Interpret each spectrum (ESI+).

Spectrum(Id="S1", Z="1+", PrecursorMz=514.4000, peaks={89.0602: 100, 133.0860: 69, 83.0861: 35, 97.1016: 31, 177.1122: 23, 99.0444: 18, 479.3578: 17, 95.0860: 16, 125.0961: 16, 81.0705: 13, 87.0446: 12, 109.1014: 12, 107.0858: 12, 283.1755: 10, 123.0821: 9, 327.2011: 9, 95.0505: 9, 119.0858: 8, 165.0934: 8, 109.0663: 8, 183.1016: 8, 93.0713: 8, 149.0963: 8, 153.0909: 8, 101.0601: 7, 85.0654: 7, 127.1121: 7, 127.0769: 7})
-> By mass alone: 149.0963 C10H13O+, 127.1121 C8H15O+, 125.0961 C8H13O+, 119.0858 C9H11+, 109.1014 C8H13+, 107.0858 C8H11+, 101.0601 C5H9O2+, 99.0444 C5H7O2+, 97.1016 C7H13+, 95.0860 C7H11+, 89.0602 C4H9O2+, 87.0446 C4H7O2+, 85.0654 C5H9O+, 83.0861 C6H11+, 81.0705 C6H9+. Often a marker: 89.0602 (polyethylene glycol unit); isomers are possible. Retention time: 4.2 min.

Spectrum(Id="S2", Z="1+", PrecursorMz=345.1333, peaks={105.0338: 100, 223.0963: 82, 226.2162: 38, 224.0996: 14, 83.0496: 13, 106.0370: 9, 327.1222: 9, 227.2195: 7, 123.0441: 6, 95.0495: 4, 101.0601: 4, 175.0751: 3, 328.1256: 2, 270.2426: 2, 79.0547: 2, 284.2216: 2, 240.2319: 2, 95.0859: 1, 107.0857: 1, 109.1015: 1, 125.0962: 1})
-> Tentatively O=C(OCC(CO)(CO)COC(=O)c1ccccc1)c1ccccc1 or a related isomer (C19H20O6, [M+H]+). Class: Benzene and substituted derivatives. Retention time: 4.2 min.
Fragment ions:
- 327.1222 C19H19O5+ (H2O lost)
- 223.0963 C12H15O4+
- 123.0441 C7H7O2+
- 105.0338 C7H5O+
- 95.0495 C6H7O+
- 83.0496 C5H7O+
Candidates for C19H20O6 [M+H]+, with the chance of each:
- O=C(OCC(CO)(CO)COC(=O)c1ccccc1)c1ccccc1 (0.29)
- not listed (0.71)

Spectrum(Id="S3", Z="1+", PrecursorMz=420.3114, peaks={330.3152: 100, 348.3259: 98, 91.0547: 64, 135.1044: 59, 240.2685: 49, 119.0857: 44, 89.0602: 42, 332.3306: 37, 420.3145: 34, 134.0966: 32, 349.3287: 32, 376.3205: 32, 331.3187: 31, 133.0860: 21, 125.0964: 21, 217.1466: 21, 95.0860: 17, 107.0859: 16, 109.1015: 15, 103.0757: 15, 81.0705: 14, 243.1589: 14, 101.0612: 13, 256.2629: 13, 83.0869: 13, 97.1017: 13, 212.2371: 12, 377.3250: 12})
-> Best ion formula, uncertain: C25H42NO4+. The call may need more than this one scan. Retention time: 4.2 min.
Fragment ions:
- 420.3145 C25H42NO4+ (precursor)
- 376.3205 C24H42NO2+ (CO2 lost)
- 348.3259 C23H42NO+ (C2O3 lost)
- 332.3306 C23H42N+ (C2O4 lost)
- 330.3152 C23H40N+ (C2H2O4 lost)
- 256.2629 C16H34NO+
- 243.1589 C13H23O4+
- 240.2685 C16H34N+
- 217.1466 C14H19NO+•
- 212.2371 C14H30N+
- 125.0964 C8H13O+
- 119.0857 C9H11+
- 109.1015 C8H13+
- 107.0859 C8H11+
- 103.0757 C5H11O2+
- 97.1017 C7H13+
- 95.0860 C7H11+
- 91.0547 C7H7+
- 81.0705 C6H9+

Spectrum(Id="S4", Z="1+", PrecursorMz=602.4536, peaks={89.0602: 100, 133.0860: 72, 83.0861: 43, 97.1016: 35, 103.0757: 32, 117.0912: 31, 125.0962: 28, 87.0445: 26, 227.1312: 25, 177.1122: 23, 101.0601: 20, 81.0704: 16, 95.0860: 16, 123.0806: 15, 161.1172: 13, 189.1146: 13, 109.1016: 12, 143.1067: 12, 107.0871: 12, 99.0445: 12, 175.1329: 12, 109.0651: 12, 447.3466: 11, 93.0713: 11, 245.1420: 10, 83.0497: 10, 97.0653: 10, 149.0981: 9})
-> By mass alone: 161.1172 C8H17O3+, 143.1067 C8H15O2+, 125.0962 C8H13O+, 123.0806 C8H11O+, 117.0912 C6H13O2+, 109.1016 C8H13+, 109.0651 C7H9O+, 103.0757 C5H11O2+, 101.0601 C5H9O2+, 99.0445 C5H7O2+, 97.1016 C7H13+, 97.0653 C6H9O+, 95.0860 C7H11+, 89.0602 C4H9O2+, 87.0445 C4H7O2+, 83.0861 C6H11+, 83.0497 C5H7O+, 81.0704 C6H9+. Often a marker: 89.0602 (polyethylene glycol unit); isomers are possible. Retention time: 4.2 min.

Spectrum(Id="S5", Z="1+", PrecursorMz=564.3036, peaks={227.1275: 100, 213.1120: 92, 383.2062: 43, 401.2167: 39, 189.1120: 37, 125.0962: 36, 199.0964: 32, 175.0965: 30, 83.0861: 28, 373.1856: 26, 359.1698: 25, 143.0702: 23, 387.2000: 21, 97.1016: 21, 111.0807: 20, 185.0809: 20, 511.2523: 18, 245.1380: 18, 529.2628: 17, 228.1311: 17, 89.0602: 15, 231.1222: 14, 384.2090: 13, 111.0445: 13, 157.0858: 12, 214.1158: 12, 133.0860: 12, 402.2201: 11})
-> C26H46NO12+; most likely C26H42O12 as [M+NH4]+. No structure assigned. Retention time: 4.3 min.
Fragment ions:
- 529.2628 C26H41O11+ (H2O + NH3 lost)
- 511.2523 C26H39O10+ (2 H2O + NH3 lost)
- 401.2167 C20H33O8+
- 387.2000 C19H31O8+
- 383.2062 C20H31O7+
- 373.1856 C18H29O8+
- 359.1698 C17H27O8+
- 245.1380 C12H21O5+
- 231.1222 C11H19O5+
- 227.1275 C12H19O4+
- 213.1120 C11H17O4+
- 199.0964 C10H15O4+
- 189.1120 C9H17O4+
- 185.0809 C9H13O4+
- 175.0965 C8H15O4+
- 157.0858 C8H13O3+
- 143.0702 C7H11O3+
- 125.0962 C8H13O+
- 111.0807 C7H11O+
- 111.0445 C6H7O2+
- 97.1016 C7H13+
- 89.0602 C4H9O2+
- 83.0861 C6H11+

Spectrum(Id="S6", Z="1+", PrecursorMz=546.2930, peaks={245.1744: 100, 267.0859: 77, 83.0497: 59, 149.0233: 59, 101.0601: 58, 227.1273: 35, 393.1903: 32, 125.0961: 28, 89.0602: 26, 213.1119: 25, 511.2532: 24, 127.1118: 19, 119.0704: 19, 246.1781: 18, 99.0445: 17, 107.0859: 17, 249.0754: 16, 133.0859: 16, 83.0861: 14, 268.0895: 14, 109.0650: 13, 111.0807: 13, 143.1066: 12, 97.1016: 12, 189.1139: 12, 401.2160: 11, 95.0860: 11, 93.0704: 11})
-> Best ion formula, uncertain: C26H44NO11+. This ion alone may not settle the call. Retention time: 4.3 min.
Fragment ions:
- 511.2532 C26H39O10+ (H2O + NH3 lost)
- 401.2160 C20H33O8+
- 267.0859 C13H15O6+
- 249.0754 C13H13O5+
- 245.1744 C13H25O4+
- 227.1273 C12H19O4+
- 213.1119 C11H17O4+
- 149.0233 C8H5O3+
- 143.1066 C8H15O2+
- 127.1118 C8H15O+
- 125.0961 C8H13O+
- 119.0704 C5H11O3+
- 111.0807 C7H11O+
- 109.0650 C7H9O+
- 107.0859 C8H11+
- 101.0601 C5H9O2+
- 99.0445 C5H7O2+
- 97.1016 C7H13+
- 95.0860 C7H11+
- 93.0704 C7H9+
- 89.0602 C4H9O2+
- 83.0861 C6H11+
- 83.0497 C5H7O+

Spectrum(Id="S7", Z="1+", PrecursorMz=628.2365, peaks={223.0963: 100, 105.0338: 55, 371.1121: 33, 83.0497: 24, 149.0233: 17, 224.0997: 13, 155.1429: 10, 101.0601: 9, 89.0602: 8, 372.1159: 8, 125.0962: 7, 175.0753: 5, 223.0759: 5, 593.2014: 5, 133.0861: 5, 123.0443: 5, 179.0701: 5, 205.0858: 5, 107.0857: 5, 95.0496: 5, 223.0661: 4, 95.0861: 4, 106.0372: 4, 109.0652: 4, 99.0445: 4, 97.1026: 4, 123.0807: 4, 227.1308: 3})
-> By mass alone: 125.0962 C8H13O+, 123.0443 C7H7O2+, 101.0601 C5H9O2+, 89.0602 C4H9O2+, 83.0497 C5H7O+. Retention time: 4.3 min.

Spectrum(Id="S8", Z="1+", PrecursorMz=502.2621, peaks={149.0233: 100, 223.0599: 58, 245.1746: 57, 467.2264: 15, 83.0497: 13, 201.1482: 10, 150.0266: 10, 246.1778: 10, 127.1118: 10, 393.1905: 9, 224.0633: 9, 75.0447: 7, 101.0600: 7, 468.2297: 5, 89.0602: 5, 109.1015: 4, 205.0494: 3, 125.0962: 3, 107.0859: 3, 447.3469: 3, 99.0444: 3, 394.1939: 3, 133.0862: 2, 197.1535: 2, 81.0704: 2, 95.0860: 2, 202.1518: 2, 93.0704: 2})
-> Best ion formula, uncertain: C22H41NNaO10+. This ion alone may not settle the call. Retention time: 4.4 min.
Fragment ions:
- 245.1746 C13H25O4+
- 223.0599 C11H11O5+
- 201.1482 C11H21O3+
- 149.0233 C8H5O3+
- 127.1118 C8H15O+
- 109.1015 C8H13+
- 101.0600 C5H9O2+
- 89.0602 C4H9O2+
- 83.0497 C5H7O+
- 75.0447 C3H7O2+

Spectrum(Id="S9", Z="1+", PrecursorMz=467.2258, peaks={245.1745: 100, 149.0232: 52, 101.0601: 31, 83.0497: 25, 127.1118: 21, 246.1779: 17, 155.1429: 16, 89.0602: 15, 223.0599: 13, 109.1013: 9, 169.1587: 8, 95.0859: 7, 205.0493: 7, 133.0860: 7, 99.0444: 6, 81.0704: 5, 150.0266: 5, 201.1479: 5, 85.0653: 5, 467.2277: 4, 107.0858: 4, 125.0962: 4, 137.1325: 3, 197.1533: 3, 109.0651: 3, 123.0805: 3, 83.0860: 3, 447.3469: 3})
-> Candidate ion formulas, none certain: C24H35O9+ 0.16. By mass alone: 127.1118 C8H15O+, 109.1013 C8H13+, 101.0601 C5H9O2+, 99.0444 C5H7O2+, 95.0859 C7H11+, 89.0602 C4H9O2+, 83.0497 C5H7O+, 81.0704 C6H9+. Often a marker: 89.0602 (polyethylene glycol unit); isomers are possible. Retention time: 4.4 min.

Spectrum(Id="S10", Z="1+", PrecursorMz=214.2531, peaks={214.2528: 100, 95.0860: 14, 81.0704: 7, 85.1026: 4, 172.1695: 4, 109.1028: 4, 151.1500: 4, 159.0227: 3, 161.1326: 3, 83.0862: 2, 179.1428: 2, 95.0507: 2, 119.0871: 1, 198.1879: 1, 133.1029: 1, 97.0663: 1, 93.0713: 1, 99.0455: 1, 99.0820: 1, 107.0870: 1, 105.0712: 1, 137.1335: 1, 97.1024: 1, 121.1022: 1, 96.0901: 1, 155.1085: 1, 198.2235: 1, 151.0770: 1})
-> Best ion formula, uncertain: C14H32N+. Retention time: 4.4 min.

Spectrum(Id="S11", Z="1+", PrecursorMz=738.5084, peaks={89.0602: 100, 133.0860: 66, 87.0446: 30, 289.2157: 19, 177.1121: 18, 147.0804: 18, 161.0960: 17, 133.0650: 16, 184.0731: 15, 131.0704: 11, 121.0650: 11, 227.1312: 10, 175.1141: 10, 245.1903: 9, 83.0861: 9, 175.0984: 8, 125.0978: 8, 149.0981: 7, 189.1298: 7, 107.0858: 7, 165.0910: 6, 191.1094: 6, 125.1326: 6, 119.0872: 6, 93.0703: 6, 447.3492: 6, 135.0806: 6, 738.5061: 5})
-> By mass alone: 135.0806 C9H11O+, 131.0704 C6H11O3+, 125.1326 C9H17+, 121.0650 C8H9O+, 107.0858 C8H11+, 93.0703 C7H9+, 89.0602 C4H9O2+, 87.0446 C4H7O2+, 83.0861 C6H11+. Often a marker: 89.0602 (polyethylene glycol unit); isomers are possible. Retention time: 4.5 min.

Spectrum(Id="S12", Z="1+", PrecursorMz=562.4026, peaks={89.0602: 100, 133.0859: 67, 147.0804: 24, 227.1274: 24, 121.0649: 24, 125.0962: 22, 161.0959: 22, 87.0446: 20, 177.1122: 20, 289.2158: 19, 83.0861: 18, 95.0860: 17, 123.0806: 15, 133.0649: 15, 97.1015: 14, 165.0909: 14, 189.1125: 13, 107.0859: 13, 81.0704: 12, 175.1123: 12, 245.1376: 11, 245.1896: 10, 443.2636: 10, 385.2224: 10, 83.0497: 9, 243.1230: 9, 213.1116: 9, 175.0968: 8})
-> By mass alone: 125.0962 C8H13O+, 123.0806 C8H11O+, 121.0649 C8H9O+, 107.0859 C8H11+, 97.1015 C7H13+, 95.0860 C7H11+, 89.0602 C4H9O2+, 87.0446 C4H7O2+, 83.0861 C6H11+, 83.0497 C5H7O+, 81.0704 C6H9+. Often a marker: 89.0602 (polyethylene glycol unit); isomers are possible. Retention time: 4.5 min.

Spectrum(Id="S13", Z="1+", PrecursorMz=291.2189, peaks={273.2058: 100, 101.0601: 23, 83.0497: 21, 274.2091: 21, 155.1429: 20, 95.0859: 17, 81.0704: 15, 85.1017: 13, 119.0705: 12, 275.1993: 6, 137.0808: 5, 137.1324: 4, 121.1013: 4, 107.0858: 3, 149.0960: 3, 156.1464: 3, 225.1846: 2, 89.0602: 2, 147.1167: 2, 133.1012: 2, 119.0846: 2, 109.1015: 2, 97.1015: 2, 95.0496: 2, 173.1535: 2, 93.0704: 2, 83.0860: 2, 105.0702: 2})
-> By mass alone: 101.0601 C5H9O2+, 85.1017 C6H13+, 83.0497 C5H7O+, 81.0704 C6H9+. Retention time: 4.6 min.

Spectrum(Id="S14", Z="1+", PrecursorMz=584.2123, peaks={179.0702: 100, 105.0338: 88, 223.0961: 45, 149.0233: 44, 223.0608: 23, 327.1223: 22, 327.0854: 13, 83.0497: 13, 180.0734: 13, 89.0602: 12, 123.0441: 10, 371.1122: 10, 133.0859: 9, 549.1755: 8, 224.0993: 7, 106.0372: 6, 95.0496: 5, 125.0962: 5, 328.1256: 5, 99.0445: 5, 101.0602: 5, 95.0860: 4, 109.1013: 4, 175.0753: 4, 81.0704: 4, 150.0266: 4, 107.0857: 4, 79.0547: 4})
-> By mass alone: 125.0962 C8H13O+, 123.0441 C7H7O2+, 95.0496 C6H7O+, 89.0602 C4H9O2+, 83.0497 C5H7O+. Retention time: 4.6 min.

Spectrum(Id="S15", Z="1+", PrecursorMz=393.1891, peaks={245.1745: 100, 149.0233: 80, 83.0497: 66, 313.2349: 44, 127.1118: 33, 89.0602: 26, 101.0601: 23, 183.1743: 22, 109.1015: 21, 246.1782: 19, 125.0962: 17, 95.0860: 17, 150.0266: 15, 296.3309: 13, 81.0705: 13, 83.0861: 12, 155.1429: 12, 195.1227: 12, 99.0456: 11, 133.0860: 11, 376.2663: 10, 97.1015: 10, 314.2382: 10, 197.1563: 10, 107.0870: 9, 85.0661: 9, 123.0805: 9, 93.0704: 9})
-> Candidate ion formulas, none certain: C21H29O7+ 0.11. By mass alone: 127.1118 C8H15O+, 125.0962 C8H13O+, 123.0805 C8H11O+, 109.1015 C8H13+, 101.0601 C5H9O2+, 97.1015 C7H13+, 95.0860 C7H11+, 93.0704 C7H9+, 89.0602 C4H9O2+, 83.0861 C6H11+, 83.0497 C5H7O+, 81.0705 C6H9+. Often a marker: 89.0602 (polyethylene glycol unit); isomers are possible. Retention time: 4.7 min.

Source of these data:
Listed for the study as a whole: Homo sapiens, environmental samples
Mass spectrometer: Orbitrap (Q-Exactive)
Preparation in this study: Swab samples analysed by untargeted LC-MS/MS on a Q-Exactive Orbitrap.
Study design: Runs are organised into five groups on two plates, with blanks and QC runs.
Material: swab
